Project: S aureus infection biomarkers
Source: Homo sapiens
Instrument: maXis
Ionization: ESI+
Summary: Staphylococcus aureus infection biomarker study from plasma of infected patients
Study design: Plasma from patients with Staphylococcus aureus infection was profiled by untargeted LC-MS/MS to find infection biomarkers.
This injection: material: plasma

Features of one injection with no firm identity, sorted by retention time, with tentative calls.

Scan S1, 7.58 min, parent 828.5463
Peak: 828.550 / 20 = precursor, Peak: 772.496 / 3, Peak: 771.483 / 7, Peak: 770.477 / 15, Peak: 769.475 / 23 = C43H71NaO8P+,
Peak: 648.485 / 2, Peak: 647.489 / 15, Peak: 646.481 / 25, Peak: 645.481 / 53, Peak: 645.415 / 4,
Peak: 625.531 / 3, Peak: 624.501 / 6, Peak: 623.496 / 11, Peak: 550.332 / 2, Peak: 504.342 / 2,
Peak: 503.335 / 2, Peak: 478.332 / 4, Peak: 441.233 / 3, Peak: 249.158 / 2, Peak: 205.140 / 2,
Peak: 191.124 / 6 = C9H19O4+, Peak: 189.147 / 2, Peak: 187.127 / 5, Peak: 186.076 / 2, Peak: 185.120 / 2,
Peak: 185.074 / 6, Peak: 184.071 / 100, Peak: 178.111 / 2, Peak: 147.100 / 10 = C7H15O3+, Peak: 146.980 / 48 = C2H5NaO4P+,
Peak: 143.107 / 5 = C8H15O2+, Peak: 133.084 / 10, Peak: 131.109 / 2, Peak: 129.089 / 4, Peak: 103.074 / 2,
Peak: 86.096 / 2
Annotation: Ion formula probably C46H80NNaO8P+. Likely class: Glycerophospholipids. (p = 0.89)

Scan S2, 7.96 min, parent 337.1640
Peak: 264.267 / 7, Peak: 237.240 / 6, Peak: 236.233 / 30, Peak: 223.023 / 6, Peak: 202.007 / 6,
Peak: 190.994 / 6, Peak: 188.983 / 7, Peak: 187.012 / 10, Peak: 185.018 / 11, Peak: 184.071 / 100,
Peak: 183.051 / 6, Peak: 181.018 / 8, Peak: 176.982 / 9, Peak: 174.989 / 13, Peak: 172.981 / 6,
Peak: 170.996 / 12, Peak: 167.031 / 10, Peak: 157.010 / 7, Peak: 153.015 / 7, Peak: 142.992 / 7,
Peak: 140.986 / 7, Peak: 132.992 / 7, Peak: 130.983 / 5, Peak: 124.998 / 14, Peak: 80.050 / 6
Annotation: Reads as metal adduct ion. A better scan would help confirm this. (p = 0.57)

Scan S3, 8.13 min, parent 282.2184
Peak: 282.218 / 77 = precursor, Peak: 236.880 / 2, Peak: 212.131 / 3, Peak: 211.132 / 16, Peak: 210.124 / 12 = C15H16N+,
Peak: 170.098 / 2, Peak: 135.098 / 11, Peak: 134.094 / 100 = C9H12N+, Peak: 106.061 / 3
Annotation: [M+H]+ of C20H27N; best candidate, uncertain: N-phenyl-4-(2,4,4-trimethylpentan-2-yl)aniline, CC(C)(C)CC(C)(C)c1ccc(Nc2ccccc2)cc1. Likely class: Benzene and substituted derivatives. (p = 0.58).
Structure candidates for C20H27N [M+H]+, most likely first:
- N-phenyl-4-(2,4,4-trimethylpentan-2-yl)aniline, CC(C)(C)CC(C)(C)c1ccc(Nc2ccccc2)cc1 0.58
- DBDPA, CC(C)(C)c1ccc(Nc2ccc(C(C)(C)C)cc2)cc1 0.10
- 4-(2-methylheptan-2-yl)-N-phenylaniline, CCCCCC(C)(C)c1ccc(Nc2ccccc2)cc1 0.06
- other 0.26

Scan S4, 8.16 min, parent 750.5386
Peak: 748.597 / 2, Peak: 694.519 / 2, Peak: 693.427 / 3, Peak: 575.501 / 2, Peak: 570.511 / 2,
Peak: 569.444 / 4, Peak: 547.472 / 2, Peak: 388.298 / 5, Peak: 387.286 / 20 = C25H39O3+, Peak: 364.260 / 2,
Peak: 362.276 / 2, Peak: 361.270 / 12 = C23H37O3+, Peak: 279.257 / 5, Peak: 249.168 / 3, Peak: 205.141 / 3,
Peak: 191.127 / 4, Peak: 186.073 / 4, Peak: 185.071 / 11, Peak: 184.070 / 100, Peak: 177.104 / 5,
Peak: 147.100 / 8 = C7H15O3+, Peak: 146.979 / 4, Peak: 145.128 / 2, Peak: 135.117 / 3, Peak: 133.085 / 5,
Peak: 131.106 / 2, Peak: 124.993 / 2, Peak: 123.113 / 2, Peak: 103.074 / 2, Peak: 89.059 / 3
Annotation: Composition C43H77NO7P+; not identified further. Likely class: Glycerophospholipids. A better scan would help confirm this. (p = 0.94)

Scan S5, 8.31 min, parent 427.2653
Peak: 251.131 / 9, Peak: 242.076 / 3, Peak: 241.066 / 12 = C11H13O6+, Peak: 224.059 / 10, Peak: 223.130 / 3,
Peak: 223.059 / 49 = C11H11O5+, Peak: 221.041 / 10 = C11H9O5+, Peak: 213.074 / 14 = C10H13O5+, Peak: 213.046 / 4, Peak: 197.078 / 8 = C10H13O4+,
Peak: 196.066 / 12, Peak: 195.063 / 100 = C10H11O4+, Peak: 193.048 / 8 = C10H9O4+, Peak: 179.074 / 5, Peak: 179.031 / 5 = C9H7O4+,
Peak: 177.052 / 17 = C10H9O3+, Peak: 175.041 / 5, Peak: 170.048 / 3, Peak: 169.083 / 13 = C9H13O3+, Peak: 169.047 / 28 = C8H9O4+,
Peak: 168.070 / 7, Peak: 167.069 / 71 = C9H11O3+, Peak: 155.067 / 3, Peak: 151.074 / 23 = C9H11O2+, Peak: 149.057 / 54 = C9H9O2+,
Peak: 147.043 / 5 = C9H7O2+, Peak: 141.053 / 13 = C7H9O3+, Peak: 139.072 / 3, Peak: 135.045 / 3, Peak: 125.059 / 3,
Peak: 125.023 / 5 = C6H5O3+, Peak: 123.078 / 23, Peak: 123.043 / 3, Peak: 121.062 / 12 = C8H9O+, Peak: 107.048 / 10 = C7H7O+,
Peak: 95.085 / 3
Annotation: Ion formula probably C23H39O7+. (p = 0.69)

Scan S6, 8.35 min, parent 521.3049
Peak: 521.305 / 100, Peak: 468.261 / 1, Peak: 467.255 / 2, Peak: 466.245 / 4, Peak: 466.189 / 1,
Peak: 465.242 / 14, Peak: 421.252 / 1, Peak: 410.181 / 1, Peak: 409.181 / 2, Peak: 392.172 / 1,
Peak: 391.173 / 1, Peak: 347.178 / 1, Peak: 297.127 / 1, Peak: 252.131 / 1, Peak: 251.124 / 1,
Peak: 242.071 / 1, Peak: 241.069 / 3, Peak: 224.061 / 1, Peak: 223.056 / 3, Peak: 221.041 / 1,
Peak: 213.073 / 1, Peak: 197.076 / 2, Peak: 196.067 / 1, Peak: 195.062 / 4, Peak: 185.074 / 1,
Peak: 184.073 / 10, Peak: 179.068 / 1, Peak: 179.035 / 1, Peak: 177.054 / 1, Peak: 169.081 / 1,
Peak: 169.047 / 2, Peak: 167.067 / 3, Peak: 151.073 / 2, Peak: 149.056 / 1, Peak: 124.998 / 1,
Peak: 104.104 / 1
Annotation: Ranked ion formulas (unconfirmed): C27H46NaO8+ (100% of fragment height). Precursor loses C4H8 to 465.242.

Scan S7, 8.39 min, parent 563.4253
Peak: 563.427 / 16 = precursor, Peak: 561.406 / 4, Peak: 489.290 / 2, Peak: 433.243 / 6, Peak: 430.241 / 2,
Peak: 415.229 / 5, Peak: 341.299 / 9 = C21H41O3+, Peak: 341.255 / 3, Peak: 340.254 / 15, Peak: 339.248 / 100,
Peak: 339.192 / 3, Peak: 265.262 / 2, Peak: 247.167 / 10, Peak: 247.045 / 4, Peak: 241.069 / 4,
Peak: 241.015 / 10, Peak: 217.037 / 3, Peak: 195.062 / 2, Peak: 191.000 / 2, Peak: 184.071 / 10,
Peak: 177.113 / 2, Peak: 169.047 / 3, Peak: 147.115 / 3
Annotation: C32H60NaO6+; most likely C32H60O6 as [M+Na]+. No structure assigned. A better scan would help confirm this. (p = 0.72)

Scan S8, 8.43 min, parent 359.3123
Peak: 342.310 / 6, Peak: 341.304 / 42 = C21H41O3+, Peak: 286.285 / 5, Peak: 285.277 / 28 = C18H37O2+, Peak: 267.267 / 4 = C18H35O+,
Peak: 249.256 / 7 = C18H33+, Peak: 249.237 / 5, Peak: 201.182 / 13 = C12H25O2+, Peak: 193.189 / 5, Peak: 187.166 / 4 = C11H23O2+,
Peak: 184.077 / 5, Peak: 123.115 / 27 = C9H15+, Peak: 121.104 / 4, Peak: 111.116 / 4 = C8H15+, Peak: 111.079 / 4 = C7H11O+,
Peak: 110.101 / 11, Peak: 109.099 / 73 = C8H13+, Peak: 107.081 / 6, Peak: 103.073 / 7 = C5H11O2+, Peak: 97.094 / 10,
Peak: 96.086 / 9, Peak: 95.083 / 100 = C7H11+, Peak: 86.101 / 5, Peak: 85.100 / 4 = C6H13+, Peak: 83.085 / 4 = C6H11+,
Peak: 79.051 / 4
Annotation: Likely the lipid MG 18:0 (C21H42O4, [M+H]+). (p = 0.71)

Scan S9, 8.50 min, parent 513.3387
Peak: 282.141 / 6, Peak: 281.137 / 20 = C15H21O5+, Peak: 264.130 / 6, Peak: 263.127 / 44 = C15H19O4+, Peak: 254.068 / 6,
Peak: 253.067 / 19 = C12H13O6+, Peak: 236.139 / 6, Peak: 235.127 / 10, Peak: 235.060 / 37 = C12H11O5+, Peak: 225.073 / 13 = C11H13O5+,
Peak: 221.155 / 5, Peak: 209.081 / 9 = C11H13O4+, Peak: 208.067 / 9, Peak: 207.063 / 70 = C11H11O4+, Peak: 195.062 / 7 = C10H11O4+,
Peak: 189.053 / 15 = C11H9O3+, Peak: 181.081 / 11, Peak: 181.046 / 49, Peak: 180.073 / 11, Peak: 179.068 / 100 = C10H11O3+,
Peak: 179.021 / 5, Peak: 164.067 / 6, Peak: 163.077 / 21, Peak: 161.057 / 40 = C10H9O2+, Peak: 153.083 / 5,
Peak: 151.074 / 10 = C9H11O2+, Peak: 147.045 / 7 = C9H7O2+, Peak: 137.055 / 5, Peak: 135.083 / 10, Peak: 134.067 / 6,
Peak: 133.061 / 16, Peak: 119.048 / 5 = C8H7O+, Peak: 117.066 / 6, Peak: 107.085 / 8 = C8H11+, Peak: 105.068 / 10 = C8H9+,
Peak: 93.068 / 5 = C7H9+
Annotation: C28H49O8+; most likely C28H48O8 as [M+H]+. No structure assigned. (p = 0.81)

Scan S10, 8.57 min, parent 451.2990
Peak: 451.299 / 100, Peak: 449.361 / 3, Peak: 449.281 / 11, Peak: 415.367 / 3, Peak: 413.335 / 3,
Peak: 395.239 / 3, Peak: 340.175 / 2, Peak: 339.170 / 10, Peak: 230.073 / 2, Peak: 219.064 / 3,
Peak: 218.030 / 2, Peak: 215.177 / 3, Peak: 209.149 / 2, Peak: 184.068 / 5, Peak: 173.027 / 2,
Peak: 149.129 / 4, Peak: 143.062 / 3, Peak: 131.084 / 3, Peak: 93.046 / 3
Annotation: Ion formula probably C24H44NaO6+. A better scan would help confirm this.

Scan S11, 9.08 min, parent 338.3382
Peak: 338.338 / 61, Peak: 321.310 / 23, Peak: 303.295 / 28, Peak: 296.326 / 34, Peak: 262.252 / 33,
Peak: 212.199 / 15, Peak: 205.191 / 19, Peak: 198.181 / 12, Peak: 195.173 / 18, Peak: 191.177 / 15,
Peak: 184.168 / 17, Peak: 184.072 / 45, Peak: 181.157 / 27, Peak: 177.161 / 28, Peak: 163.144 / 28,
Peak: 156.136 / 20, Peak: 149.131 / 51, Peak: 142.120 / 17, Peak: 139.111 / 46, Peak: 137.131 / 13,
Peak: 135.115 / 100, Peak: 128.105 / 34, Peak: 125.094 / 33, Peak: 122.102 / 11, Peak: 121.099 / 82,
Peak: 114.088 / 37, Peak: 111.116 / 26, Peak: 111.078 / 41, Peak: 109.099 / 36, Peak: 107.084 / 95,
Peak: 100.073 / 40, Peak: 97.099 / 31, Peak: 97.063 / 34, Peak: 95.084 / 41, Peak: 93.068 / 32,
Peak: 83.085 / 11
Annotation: Ranked ion formulas (unconfirmed): C22H44NO+ (78% of fragment height). If right, neutral C22H43NO, [M+H]+. Under C22H44NO+: main product ions: 321.310 C22H41O+, 296.326 C20H42N+, 212.199 C13H26NO+, 198.181 C12H24NO+, 195.173 C13H23O+, 184.168 C11H22NO+, 181.157 C12H21O+, 177.161 C13H21+, 156.136 C9H18NO+, 149.131 C11H17+, 142.120 C8H16NO+, 139.111 C9H15O+, 137.131 C10H17+, 135.115 C10H15+, 128.105 C7H14NO+, 125.094 C8H13O+, 121.099 C9H13+, 111.116 C8H15+, 111.078 C7H11O+, 109.099 C8H13+, 107.084 C8H11+, 100.073 C5H10NO+, 97.099 C7H13+, 97.063 C6H9O+, 95.084 C7H11+, 93.068 C7H9+, 83.085 C6H11+. Precursor loses NH3 to 321.310, C2H2O to 296.326.

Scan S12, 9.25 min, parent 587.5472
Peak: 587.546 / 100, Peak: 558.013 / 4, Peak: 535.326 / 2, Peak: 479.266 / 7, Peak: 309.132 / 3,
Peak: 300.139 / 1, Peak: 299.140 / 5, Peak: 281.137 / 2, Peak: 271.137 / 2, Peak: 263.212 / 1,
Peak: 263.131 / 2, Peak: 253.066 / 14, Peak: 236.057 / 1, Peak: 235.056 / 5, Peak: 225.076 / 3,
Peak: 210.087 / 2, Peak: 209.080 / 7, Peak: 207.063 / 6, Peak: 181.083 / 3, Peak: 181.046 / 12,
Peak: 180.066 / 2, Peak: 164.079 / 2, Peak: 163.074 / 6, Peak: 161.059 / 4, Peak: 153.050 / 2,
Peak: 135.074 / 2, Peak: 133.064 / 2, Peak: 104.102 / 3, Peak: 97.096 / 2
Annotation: Composition C36H72N2NaO2+; not identified further. This ion alone may not settle the call.

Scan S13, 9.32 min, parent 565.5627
Peak: 565.563 / 2 = precursor, Peak: 328.336 / 2, Peak: 327.334 / 15 = C20H43N2O+, Peak: 312.311 / 3, Peak: 311.311 / 21,
Peak: 310.308 / 98 = C20H40NO+, Peak: 309.324 / 12 = C20H41N2+, Peak: 300.310 / 4, Peak: 299.302 / 18 = C18H39N2O+, Peak: 283.281 / 20,
Peak: 282.277 / 100 = C18H36NO+, Peak: 281.293 / 17 = C18H37N2+
Annotation: [M+H]+ of C36H72N2O2; probably N-[2-(hexadecanoylamino)ethyl]octadecanamide, CCCCCCCCCCCCCCCCCC(=O)NCCNC(=O)CCCCCCCCCCCCCCC or a near isomer. Likely class: Fatty Acyls. (p = 0.73).
Structure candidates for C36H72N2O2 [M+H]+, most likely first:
- N-[2-(hexadecanoylamino)ethyl]octadecanamide, CCCCCCCCCCCCCCCCCC(=O)NCCNC(=O)CCCCCCCCCCCCCCC 0.73
- other 0.27

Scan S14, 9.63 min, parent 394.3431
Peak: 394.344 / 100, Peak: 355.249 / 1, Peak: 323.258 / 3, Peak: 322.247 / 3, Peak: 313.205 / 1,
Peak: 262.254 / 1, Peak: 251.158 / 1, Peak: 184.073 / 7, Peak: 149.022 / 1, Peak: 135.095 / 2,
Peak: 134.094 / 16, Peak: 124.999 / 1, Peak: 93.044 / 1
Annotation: Ranked ion formulas (unconfirmed): C23H44N3O2+ (68% of fragment height).

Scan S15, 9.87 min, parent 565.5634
Peak: 563.427 / 7, Peak: 352.240 / 5, Peak: 327.333 / 22 = C20H43N2O+, Peak: 312.315 / 17, Peak: 311.310 / 34,
Peak: 310.308 / 100 = C20H40NO+, Peak: 309.330 / 14, Peak: 302.303 / 5 = C18H40NO2+, Peak: 299.312 / 10, Peak: 284.292 / 13 = C18H38NO+,
Peak: 283.279 / 22, Peak: 282.278 / 97 = C18H36NO+, Peak: 282.230 / 5, Peak: 281.299 / 17, Peak: 197.126 / 5,
Peak: 183.115 / 5, Peak: 133.086 / 5, Peak: 123.078 / 7 = C8H11O+
Annotation: [M+H]+ of C36H72N2O2; probably N-[2-(hexadecanoylamino)ethyl]octadecanamide, CCCCCCCCCCCCCCCCCC(=O)NCCNC(=O)CCCCCCCCCCCCCCC or a near isomer. (p = 0.71).
Structure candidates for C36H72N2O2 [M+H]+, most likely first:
- N-[2-(hexadecanoylamino)ethyl]octadecanamide, CCCCCCCCCCCCCCCCCC(=O)NCCNC(=O)CCCCCCCCCCCCCCC 0.71
- other 0.29

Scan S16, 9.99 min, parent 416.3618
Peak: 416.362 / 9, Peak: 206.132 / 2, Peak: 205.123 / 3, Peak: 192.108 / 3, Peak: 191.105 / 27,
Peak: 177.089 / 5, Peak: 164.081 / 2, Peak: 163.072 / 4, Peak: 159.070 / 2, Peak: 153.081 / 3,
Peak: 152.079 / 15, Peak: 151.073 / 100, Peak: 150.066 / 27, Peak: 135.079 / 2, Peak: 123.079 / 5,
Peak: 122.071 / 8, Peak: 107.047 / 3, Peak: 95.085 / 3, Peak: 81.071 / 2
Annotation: Ranked ion formulas (unconfirmed): C26H46N3O+ (74% of fragment height). If right, neutral C26H45N3O, [M+H]+. Under C26H46N3O+: assigned ions: 150.066 C7H8N3O+, 123.079 C8H11O+, 122.071 C6H8N3+.
